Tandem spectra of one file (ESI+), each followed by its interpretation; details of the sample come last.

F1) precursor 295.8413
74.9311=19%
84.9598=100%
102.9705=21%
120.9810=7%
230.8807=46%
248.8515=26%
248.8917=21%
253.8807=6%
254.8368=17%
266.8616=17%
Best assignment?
Likely inorganic or metal-containing ion. Eluted at 209 s.

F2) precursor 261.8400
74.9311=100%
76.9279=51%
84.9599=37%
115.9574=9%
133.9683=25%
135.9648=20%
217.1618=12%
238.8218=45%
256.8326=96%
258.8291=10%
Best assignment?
Likely inorganic or metal-containing ion. Eluted at 220 s.

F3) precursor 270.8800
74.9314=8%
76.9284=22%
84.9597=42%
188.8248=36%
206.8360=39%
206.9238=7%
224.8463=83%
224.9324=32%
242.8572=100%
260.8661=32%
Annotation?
Likely inorganic or metal-containing ion. Eluted at 201 s.

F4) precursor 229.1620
69.0703=2% = C5H9+
77.0057=5% = C2H5OS+
81.0700=4% = C6H9+
83.0857=6% = C6H11+
91.0211=5% = C3H7OS+
95.0855=8% = C7H11+
97.1012=6% = C7H13+
109.1011=11% = C8H13+
123.1169=8% = C9H15+
229.1621=100% = precursor
Identity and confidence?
Ion C13H25OS+, likely [M+H]+ of C13H24OS; structure open. Eluted at 229 s.

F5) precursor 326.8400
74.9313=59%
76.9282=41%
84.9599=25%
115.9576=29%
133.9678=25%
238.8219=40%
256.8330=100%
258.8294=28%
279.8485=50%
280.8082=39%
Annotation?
Likely inorganic or metal-containing ion. Eluted at 205 s.

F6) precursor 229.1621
77.0058=5% = C2H5OS+
81.0701=7% = C6H9+
83.0857=7% = C6H11+
91.0216=4% = C3H7OS+
95.0857=8% = C7H11+
97.1015=6% = C7H13+
109.1012=9% = C8H13+
123.1170=7% = C9H15+
189.1315=3% = C10H21OS+ (C3H4 lost)
229.1623=100% = precursor
Which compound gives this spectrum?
Ion C13H25OS+, likely [M+H]+ of C13H24OS; structure open. Eluted at 270 s.

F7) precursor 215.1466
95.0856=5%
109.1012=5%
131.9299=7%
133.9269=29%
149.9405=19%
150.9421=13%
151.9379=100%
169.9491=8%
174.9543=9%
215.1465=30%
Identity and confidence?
Ion formula probably C12H23OS+. The call may need more than this one scan. Much of the strong signal is not assigned to this ion. Eluted at 298 s.

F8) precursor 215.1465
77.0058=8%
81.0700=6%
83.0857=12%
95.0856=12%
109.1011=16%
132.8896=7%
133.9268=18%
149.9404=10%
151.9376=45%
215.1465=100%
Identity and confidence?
Ion formula probably C12H23OS+. The call may need more than this one scan. Eluted at 232 s.

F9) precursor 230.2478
55.0547=3% = C4H7+
57.0704=7% = C4H9+
62.0604=7% = C2H8NO+
69.0703=4% = C5H9+
71.0858=4% = C5H11+
109.1011=3% = C8H13+
148.0869=3%
189.1307=5%
212.2375=5% = C14H30N+ (H2O lost)
230.2480=100% = precursor
Best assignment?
Ion C14H32NO+, likely [M+H]+ of C14H31NO; structure open. Eluted at 286 s.

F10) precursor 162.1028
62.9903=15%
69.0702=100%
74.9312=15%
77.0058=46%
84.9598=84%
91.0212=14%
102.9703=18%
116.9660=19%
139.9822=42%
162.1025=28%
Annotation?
Ion C8H17OS+, likely [M+H]+ of C8H16OS; structure open. What was isolated is the M+1 isotope of that ion. Eluted at 209 s.

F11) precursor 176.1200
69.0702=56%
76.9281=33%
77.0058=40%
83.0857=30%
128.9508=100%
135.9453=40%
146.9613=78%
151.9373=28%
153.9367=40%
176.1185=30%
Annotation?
Fragments with one fitting formula: 83.0857 C6H11+, 69.0702 C5H9+. No formula scored well. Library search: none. Eluted at 226 s.

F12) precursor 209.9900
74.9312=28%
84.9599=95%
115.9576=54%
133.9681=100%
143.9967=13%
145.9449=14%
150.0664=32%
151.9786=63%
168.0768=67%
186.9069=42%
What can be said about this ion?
No formula scored well. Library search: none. Eluted at 217 s.

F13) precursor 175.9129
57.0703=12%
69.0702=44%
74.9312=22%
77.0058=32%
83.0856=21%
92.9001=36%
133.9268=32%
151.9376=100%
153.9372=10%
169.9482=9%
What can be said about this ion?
Likely inorganic or metal-containing ion. A better scan would help confirm this. Eluted at 257 s.

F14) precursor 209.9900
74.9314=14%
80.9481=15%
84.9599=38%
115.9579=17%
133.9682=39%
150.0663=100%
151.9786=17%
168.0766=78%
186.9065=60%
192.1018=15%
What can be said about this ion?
Mass differences fit C5H7NO3 to 80.9481. No formula scored well. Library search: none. Eluted at 238 s.

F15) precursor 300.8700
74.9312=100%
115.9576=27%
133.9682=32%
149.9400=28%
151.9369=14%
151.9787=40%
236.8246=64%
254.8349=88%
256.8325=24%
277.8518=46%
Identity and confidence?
Likely inorganic or metal-containing ion. Eluted at 214 s.

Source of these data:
Mass spectrometer: Q Exactive
Study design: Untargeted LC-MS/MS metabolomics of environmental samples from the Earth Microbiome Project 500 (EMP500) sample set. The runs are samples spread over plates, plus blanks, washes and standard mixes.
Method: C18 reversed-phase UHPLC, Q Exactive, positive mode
Run type: blank
Study: EMP 500 Metabolomics
